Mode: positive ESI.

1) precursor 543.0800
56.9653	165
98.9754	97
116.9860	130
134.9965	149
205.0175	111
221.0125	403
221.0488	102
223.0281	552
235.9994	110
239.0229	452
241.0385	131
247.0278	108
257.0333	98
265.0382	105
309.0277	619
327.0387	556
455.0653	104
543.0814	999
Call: Tentative formulas, best first: C22H23O14S+ 0.51. Top candidate: [M+H]+ of C22H22O14S. If C22H23O14S+: fragment formulas: 455.0653 C19H19O11S+, 327.0387 C10H15O10S+, 309.0277 C10H13O9S+, 265.0382 C9H13O7S+, 257.0333 C7H13O8S+, 247.0278 C9H11O6S+, 241.0385 C7H13O7S+, 239.0229 C7H11O7S+, 223.0281 C7H11O6S+, 221.0488 C8H13O5S+, 221.0125 C7H9O6S+, 205.0175 C7H9O5S+, 98.9754 H3O4S+. Retention time: 57 s.

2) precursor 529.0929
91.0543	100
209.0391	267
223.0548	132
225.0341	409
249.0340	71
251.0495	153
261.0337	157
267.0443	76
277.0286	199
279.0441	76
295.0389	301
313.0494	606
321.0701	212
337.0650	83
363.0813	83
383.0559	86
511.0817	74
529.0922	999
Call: Precursor loses H2O to 511.0817. Small ions: 91.0543 C7H7+. Tentative formulas, best first: C23H26ClO10S+ 0.20. Retention time: 61 s.

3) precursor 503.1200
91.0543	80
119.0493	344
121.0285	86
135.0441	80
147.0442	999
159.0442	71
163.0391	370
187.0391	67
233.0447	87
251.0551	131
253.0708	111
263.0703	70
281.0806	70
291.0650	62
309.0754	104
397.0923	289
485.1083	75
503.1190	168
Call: Tentative formulas, best first: C24H23O12+ 0.83. If C24H23O12+: fragments: 485.1083 C24H21O11+, 397.0923 C21H17O8+, 309.0754 C18H13O5+, 291.0650 C18H11O4+, 281.0806 C17H13O4+, 263.0703 C17H11O3+, 253.0708 C12H13O6+, 251.0551 C12H11O6+, 233.0447 C12H9O5+, 187.0391 C11H7O3+, 163.0391 C9H7O3+, 159.0442 C10H7O2+, 147.0442 C9H7O2+, 135.0441 C8H7O2+, 121.0285 C7H5O2+, 119.0493 C8H7O+, 91.0543 C7H7+. Retention time: 63 s.

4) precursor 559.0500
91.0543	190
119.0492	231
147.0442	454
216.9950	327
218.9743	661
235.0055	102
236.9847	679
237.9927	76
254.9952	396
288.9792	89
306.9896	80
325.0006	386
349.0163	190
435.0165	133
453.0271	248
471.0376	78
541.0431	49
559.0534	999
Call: Small ions: 91.0543 C7H7+. Tentative formulas, best first: C16H19N2O20+ 0.11. Retention time: 64 s.

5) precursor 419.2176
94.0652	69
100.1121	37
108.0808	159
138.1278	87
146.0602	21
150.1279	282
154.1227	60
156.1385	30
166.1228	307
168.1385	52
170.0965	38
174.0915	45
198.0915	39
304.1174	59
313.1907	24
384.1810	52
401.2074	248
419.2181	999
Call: Ion C22H31N2O6+, likely [M+H]+ of C22H30N2O6; structure open. (p = 0.71). Retention time: 127 s.
Peak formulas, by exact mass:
  419.2181: C22H31N2O6+ (precursor)
  401.2074: C22H29N2O5+ loss of H2O
  384.1810: C22H26NO5+ loss of H2O + NH3
  313.1907: C19H25N2O2+
  304.1174: C16H18NO5+
  198.0915: C13H12NO+
  174.0915: C11H12NO+
  170.0965: C12H12N+
  166.1228: C10H16NO+
  156.1385: C9H18NO+
  154.1227: C9H16NO+
  150.1279: C10H16N+
  146.0602: C9H8NO+
  138.1278: C9H16N+
  108.0808: C7H10N+
  100.1121: C6H14N+
  94.0652: C6H8N+

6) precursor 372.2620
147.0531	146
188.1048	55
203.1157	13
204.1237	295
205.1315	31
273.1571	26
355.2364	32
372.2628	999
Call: Tentative composition C20H35N3NaO2+. (p = 0.52). Retention time: 139 s.
Peak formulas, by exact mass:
  372.2628: C20H35N3NaO2+ (precursor)
  355.2364: C20H32N2NaO2+ loss of NH3
  273.1571: C14H22N2NaO2+ loss of C6H13N
  205.1315: C10H18N2NaO+
  203.1157: C10H16N2NaO+
  188.1048: C10H15NNaO+
  147.0531: C6H8N2NaO+

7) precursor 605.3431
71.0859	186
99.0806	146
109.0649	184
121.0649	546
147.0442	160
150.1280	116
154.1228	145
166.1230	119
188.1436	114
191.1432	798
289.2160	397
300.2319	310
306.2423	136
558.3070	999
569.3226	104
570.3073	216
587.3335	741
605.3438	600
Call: Tentative composition C32H49N2O9+. (p = 0.58). Retention time: 175 s.
Peak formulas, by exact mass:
  605.3438: C32H49N2O9+ (precursor)
  587.3335: C32H47N2O8+ loss of H2O
  570.3073: C32H44NO8+ loss of H2O + NH3
  569.3226: C32H45N2O7+ loss of 2 H2O
  558.3070: C31H44NO8+ loss of CH5NO
  306.2423: C19H32NO2+
  300.2319: C20H30NO+
  289.2160: C19H29O2+
  191.1432: C13H19O+
  188.1436: C13H18N+
  166.1230: C10H16NO+
  154.1228: C9H16NO+
  150.1280: C10H16N+
  147.0442: C9H7O2+
  121.0649: C8H9O+
  109.0649: C7H9O+
  99.0806: C6H11O+
  71.0859: C5H11+

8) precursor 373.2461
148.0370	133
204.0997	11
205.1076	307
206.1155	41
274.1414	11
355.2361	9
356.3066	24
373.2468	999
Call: Tentative composition C20H34N2NaO3+. (p = 0.73). Retention time: 177 s.
Peak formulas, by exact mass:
  373.2468: C20H34N2NaO3+ (precursor)
  206.1155: C10H17NNaO2+
  148.0370: C6H7NNaO2+

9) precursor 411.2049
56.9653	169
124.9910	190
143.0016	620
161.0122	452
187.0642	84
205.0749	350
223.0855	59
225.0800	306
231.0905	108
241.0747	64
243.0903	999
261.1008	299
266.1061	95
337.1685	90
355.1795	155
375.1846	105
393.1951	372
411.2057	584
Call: Likely metal adduct ion. (p = 0.65). Retention time: 180 s.

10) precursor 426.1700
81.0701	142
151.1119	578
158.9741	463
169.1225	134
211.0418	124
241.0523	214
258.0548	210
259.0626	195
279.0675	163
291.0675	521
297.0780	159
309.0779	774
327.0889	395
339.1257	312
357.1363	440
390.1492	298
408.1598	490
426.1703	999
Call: Precursor loses H2O to 408.1598, 2 H2O to 390.1492. Tentative formulas, best first: C27H24NO4+ 0.87. If C27H24NO4+: peaks explained: 408.1598 C27H22NO3+, 390.1492 C27H20NO2+, 151.1119 C10H15O+, 81.0701 C6H9+. Retention time: 181 s.

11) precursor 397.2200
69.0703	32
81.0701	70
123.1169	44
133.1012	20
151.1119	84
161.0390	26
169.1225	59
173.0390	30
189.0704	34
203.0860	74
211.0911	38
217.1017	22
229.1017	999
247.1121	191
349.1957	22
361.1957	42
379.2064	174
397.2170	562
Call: Small ions: 169.1225 C10H17O2+, 151.1119 C10H15O+, 81.0701 C6H9+. Retention time: 181 s.

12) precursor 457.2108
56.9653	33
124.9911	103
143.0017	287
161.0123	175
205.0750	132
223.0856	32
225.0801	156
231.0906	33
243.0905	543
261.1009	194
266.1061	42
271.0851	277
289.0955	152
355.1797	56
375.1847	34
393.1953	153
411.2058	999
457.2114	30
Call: Precursor loses CH2O2 to 411.2058, CH2O2 + H2O to 393.1953. Tentative formulas, best first: C20H33N4O6S+ 0.23. Retention time: 182 s.

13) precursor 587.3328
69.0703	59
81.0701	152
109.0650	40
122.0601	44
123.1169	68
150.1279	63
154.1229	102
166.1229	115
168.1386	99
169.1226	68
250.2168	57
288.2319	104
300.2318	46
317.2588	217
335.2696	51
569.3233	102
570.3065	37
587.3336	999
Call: Tentative composition C32H47N2O8+. (p = 0.84). Retention time: 183 s.
Peak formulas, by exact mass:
  587.3336: C32H47N2O8+ (precursor)
  570.3065: C32H44NO8+ loss of NH3
  569.3233: C32H45N2O7+ loss of H2O
  335.2696: C20H35N2O2+
  317.2588: C20H33N2O+
  300.2318: C20H30NO+
  288.2319: C19H30NO+
  250.2168: C16H28NO+
  169.1226: C10H17O2+
  166.1229: C10H16NO+
  154.1229: C9H16NO+
  150.1279: C10H16N+
  123.1169: C9H15+
  122.0601: C7H8NO+
  109.0650: C7H9O+
  81.0701: C6H9+
  69.0703: C5H9+

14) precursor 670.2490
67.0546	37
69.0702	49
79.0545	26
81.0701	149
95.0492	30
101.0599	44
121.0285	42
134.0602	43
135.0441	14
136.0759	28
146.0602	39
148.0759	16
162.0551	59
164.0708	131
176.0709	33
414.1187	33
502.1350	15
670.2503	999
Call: Small ions: 136.0759 C8H10NO+, 101.0599 C5H9O2+, 95.0492 C6H7O+, 81.0701 C6H9+, 79.0545 C6H7+, 69.0702 C5H9+, 67.0546 C5H7+. Tentative formulas, best first: C34H40NO13+ 0.44. Retention time: 202 s.

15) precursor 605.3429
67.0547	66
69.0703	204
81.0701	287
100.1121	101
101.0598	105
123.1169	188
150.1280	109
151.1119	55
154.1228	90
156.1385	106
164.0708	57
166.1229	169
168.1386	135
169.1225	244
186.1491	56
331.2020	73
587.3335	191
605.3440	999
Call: Tentative composition C32H49N2O9+. (p = 0.79). Retention time: 210 s.
Peak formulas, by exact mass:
  605.3440: C32H49N2O9+ (precursor)
  587.3335: C32H47N2O8+ loss of H2O
  331.2020: C19H27N2O3+
  186.1491: C10H20NO2+
  169.1225: C10H17O2+
  166.1229: C10H16NO+
  164.0708: C9H10NO2+
  156.1385: C9H18NO+
  154.1228: C9H16NO+
  151.1119: C10H15O+
  150.1280: C10H16N+
  123.1169: C9H15+
  101.0598: C5H9O2+
  100.1121: C6H14N+
  81.0701: C6H9+
  69.0703: C5H9+
  67.0547: C5H7+

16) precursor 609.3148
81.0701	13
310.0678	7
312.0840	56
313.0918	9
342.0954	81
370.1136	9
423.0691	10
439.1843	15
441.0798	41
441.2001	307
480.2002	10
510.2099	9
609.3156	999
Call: Tentative composition C32H46N2NaO8+. Another ion of the same compound would help confirm this. (p = 0.82). Retention time: 212 s.
Peak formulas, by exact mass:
  609.3156: C32H46N2NaO8+ (precursor)
  342.0954: C16H17NNaO6+
  312.0840: C15H15NNaO5+
  81.0701: C6H9+

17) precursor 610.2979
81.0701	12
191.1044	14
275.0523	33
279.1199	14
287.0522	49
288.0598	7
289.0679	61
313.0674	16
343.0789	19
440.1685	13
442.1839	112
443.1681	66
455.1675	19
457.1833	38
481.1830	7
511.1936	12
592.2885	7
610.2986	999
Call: Tentative composition C32H45NNaO9+. Another ion of the same compound would help confirm this. (p = 0.77). Retention time: 215 s.
Peak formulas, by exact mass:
  610.2986: C32H45NNaO9+ (precursor)
  592.2885: C32H43NNaO8+ loss of H2O
  511.1936: C26H32NaO9+ loss of C6H13N
  481.1830: C25H30NaO8+
  457.1833: C23H30NaO8+
  455.1675: C23H28NaO8+
  343.0789: C16H16NaO7+
  313.0674: C15H14NaO6+
  289.0679: C13H14NaO6+
  287.0522: C13H12NaO6+
  279.1199: C13H20NaO5+
  275.0523: C12H12NaO6+
  191.1044: C10H16NaO2+
  81.0701: C6H9+

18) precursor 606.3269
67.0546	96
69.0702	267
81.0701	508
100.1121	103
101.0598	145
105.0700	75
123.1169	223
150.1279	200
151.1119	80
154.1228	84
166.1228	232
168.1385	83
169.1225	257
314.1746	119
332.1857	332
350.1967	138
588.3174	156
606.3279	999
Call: Tentative composition C32H48NO10+. (p = 0.77). Retention time: 219 s.
Peak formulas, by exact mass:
  606.3279: C32H48NO10+ (precursor)
  588.3174: C32H46NO9+ loss of H2O
  350.1967: C19H28NO5+
  332.1857: C19H26NO4+
  314.1746: C19H24NO3+
  169.1225: C10H17O2+
  166.1228: C10H16NO+
  154.1228: C9H16NO+
  151.1119: C10H15O+
  150.1279: C10H16N+
  123.1169: C9H15+
  105.0700: C8H9+
  101.0598: C5H9O2+
  100.1121: C6H14N+
  81.0701: C6H9+
  69.0702: C5H9+
  67.0546: C5H7+

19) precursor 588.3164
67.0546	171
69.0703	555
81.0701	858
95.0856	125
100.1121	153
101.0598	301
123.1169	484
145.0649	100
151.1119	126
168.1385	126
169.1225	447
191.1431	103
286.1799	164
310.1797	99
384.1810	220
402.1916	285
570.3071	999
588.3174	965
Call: Tentative composition C32H46NO9+. (p = 0.65). Retention time: 221 s.
Peak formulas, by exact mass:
  588.3174: C32H46NO9+ (precursor)
  570.3071: C32H44NO8+ loss of H2O
  402.1916: C22H28NO6+
  384.1810: C22H26NO5+
  310.1797: C20H24NO2+
  286.1799: C18H24NO2+
  191.1431: C13H19O+
  169.1225: C10H17O2+
  151.1119: C10H15O+
  145.0649: C10H9O+
  123.1169: C9H15+
  101.0598: C5H9O2+
  100.1121: C6H14N+
  95.0856: C7H11+
  81.0701: C6H9+
  69.0703: C5H9+
  67.0546: C5H7+

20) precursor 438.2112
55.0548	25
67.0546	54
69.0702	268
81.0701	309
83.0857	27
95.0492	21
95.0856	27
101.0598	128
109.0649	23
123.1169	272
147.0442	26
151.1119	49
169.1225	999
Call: Ion C22H32NO8+, likely [M+NH4]+ of C22H28O8; structure open. (p = 0.88). Retention time: 226 s.
Peak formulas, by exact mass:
  169.1225: C10H17O2+
  151.1119: C10H15O+
  123.1169: C9H15+
  101.0598: C5H9O2+
  81.0701: C6H9+
  69.0702: C5H9+
  67.0546: C5H7+

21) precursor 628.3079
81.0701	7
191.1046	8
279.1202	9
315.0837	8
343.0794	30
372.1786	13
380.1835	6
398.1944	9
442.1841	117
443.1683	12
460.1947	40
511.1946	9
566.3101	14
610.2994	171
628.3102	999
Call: Tentative composition C32H47NNaO10+. Another ion of the same compound would help confirm this. (p = 0.75). Retention time: 227 s.
Peak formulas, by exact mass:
  628.3102: C32H47NNaO10+ (precursor)
  610.2994: C32H45NNaO9+ loss of H2O
  566.3101: C31H45NNaO7+ loss of CH2O3
  511.1946: C26H32NaO9+
  372.1786: C19H27NNaO5+
  343.0794: C16H16NaO7+
  315.0837: C15H16NaO6+
  279.1202: C13H20NaO5+
  191.1046: C10H16NaO2+

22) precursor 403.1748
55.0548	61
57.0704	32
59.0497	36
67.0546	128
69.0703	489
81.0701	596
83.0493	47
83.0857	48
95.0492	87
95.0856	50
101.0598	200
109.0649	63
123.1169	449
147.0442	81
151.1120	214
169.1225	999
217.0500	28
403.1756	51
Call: Ion C22H27O7+, likely [M+H]+ of C22H26O7; structure open. (p = 0.86). Retention time: 228 s.
Peak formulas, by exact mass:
  403.1756: C22H27O7+ (precursor)
  169.1225: C10H17O2+
  151.1120: C10H15O+
  147.0442: C9H7O2+
  123.1169: C9H15+
  109.0649: C7H9O+
  101.0598: C5H9O2+
  95.0856: C7H11+
  95.0492: C6H7O+
  83.0857: C6H11+
  83.0493: C5H7O+
  81.0701: C6H9+
  69.0703: C5H9+
  67.0546: C5H7+
  55.0548: C4H7+

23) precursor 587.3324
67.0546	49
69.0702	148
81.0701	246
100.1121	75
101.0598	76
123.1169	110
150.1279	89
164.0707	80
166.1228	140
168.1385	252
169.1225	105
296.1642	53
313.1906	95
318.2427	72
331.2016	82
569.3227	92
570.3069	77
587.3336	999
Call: Tentative composition C32H47N2O8+. (p = 0.84). Retention time: 230 s.
Peak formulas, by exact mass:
  587.3336: C32H47N2O8+ (precursor)
  570.3069: C32H44NO8+ loss of NH3
  569.3227: C32H45N2O7+ loss of H2O
  331.2016: C19H27N2O3+
  318.2427: C20H32NO2+
  313.1906: C19H25N2O2+
  296.1642: C19H22NO2+
  169.1225: C10H17O2+
  166.1228: C10H16NO+
  164.0707: C9H10NO2+
  150.1279: C10H16N+
  123.1169: C9H15+
  101.0598: C5H9O2+
  100.1121: C6H14N+
  81.0701: C6H9+
  69.0702: C5H9+
  67.0546: C5H7+

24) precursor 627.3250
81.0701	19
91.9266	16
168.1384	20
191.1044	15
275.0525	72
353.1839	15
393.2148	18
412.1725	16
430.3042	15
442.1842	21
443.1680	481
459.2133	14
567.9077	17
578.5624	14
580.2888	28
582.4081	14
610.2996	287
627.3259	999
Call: Tentative composition C32H48N2NaO9+. Another ion of the same compound would help confirm this. (p = 0.77). Retention time: 232 s.
Peak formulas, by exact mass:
  627.3259: C32H48N2NaO9+ (precursor)
  610.2996: C32H45NNaO9+ loss of NH3
  580.2888: C31H43NNaO8+ loss of CH5NO

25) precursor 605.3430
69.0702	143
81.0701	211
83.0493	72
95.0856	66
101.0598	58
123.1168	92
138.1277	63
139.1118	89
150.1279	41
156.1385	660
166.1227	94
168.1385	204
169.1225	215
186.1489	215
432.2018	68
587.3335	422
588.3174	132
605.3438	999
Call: Tentative composition C32H49N2O9+. (p = 0.79). Retention time: 232 s.
Peak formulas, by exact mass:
  605.3438: C32H49N2O9+ (precursor)
  588.3174: C32H46NO9+ loss of NH3
  587.3335: C32H47N2O8+ loss of H2O
  432.2018: C23H30NO7+
  186.1489: C10H20NO2+
  169.1225: C10H17O2+
  166.1227: C10H16NO+
  156.1385: C9H18NO+
  150.1279: C10H16N+
  139.1118: C9H15O+
  138.1277: C9H16N+
  123.1168: C9H15+
  101.0598: C5H9O2+
  95.0856: C7H11+
  83.0493: C5H7O+
  81.0701: C6H9+
  69.0702: C5H9+

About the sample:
Organism or sample type: Methylobacter tundripaludum
Instrument: Q-Exactive
Preparation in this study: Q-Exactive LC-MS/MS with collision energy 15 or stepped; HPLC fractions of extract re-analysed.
Title: Methylobacter Natural Product Discovery
Keywords: Natural Products, Mass spectrometry, MS/MS, Discovery
